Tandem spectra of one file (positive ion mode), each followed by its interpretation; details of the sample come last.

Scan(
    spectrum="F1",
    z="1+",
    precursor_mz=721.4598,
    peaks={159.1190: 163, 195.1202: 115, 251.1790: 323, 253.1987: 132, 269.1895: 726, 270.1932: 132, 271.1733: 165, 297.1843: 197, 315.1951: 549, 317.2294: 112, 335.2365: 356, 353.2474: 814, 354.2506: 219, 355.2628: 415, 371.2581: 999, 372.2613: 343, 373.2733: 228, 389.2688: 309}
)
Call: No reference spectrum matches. No formula scored well. Eluted at 4.1 min.

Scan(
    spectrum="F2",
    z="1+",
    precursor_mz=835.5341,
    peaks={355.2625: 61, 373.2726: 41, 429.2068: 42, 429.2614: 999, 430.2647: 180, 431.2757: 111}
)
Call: Best ion formula, uncertain: C48H76NaO10+. Class: Steroids and steroid derivatives. Estimated probability 0.85. Eluted at 4.1 min.

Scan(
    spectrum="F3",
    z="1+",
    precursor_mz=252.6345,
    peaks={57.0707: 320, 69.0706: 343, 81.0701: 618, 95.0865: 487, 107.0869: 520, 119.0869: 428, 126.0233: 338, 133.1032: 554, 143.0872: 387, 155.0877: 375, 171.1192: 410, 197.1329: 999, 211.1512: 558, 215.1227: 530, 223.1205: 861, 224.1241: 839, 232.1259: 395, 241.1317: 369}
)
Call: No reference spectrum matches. No formula scored well. Eluted at 4.1 min.

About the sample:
Organism or sample type: Mus musculus
Instrument: Q-Exactive
Preparation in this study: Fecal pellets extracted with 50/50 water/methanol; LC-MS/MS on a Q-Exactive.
Dose: 4 weeks
Treatment: room air control
Cage: 12
Time: collection 3
Extract: 50/50 water/methanol
Setting: On counter
Genotype: LDLR knockout
Medium: high-fat diet
Latitude and longitude as deposited: 32.84 N, 117.26 W
Material: feces
Title: Mouse Fecal Metabolites
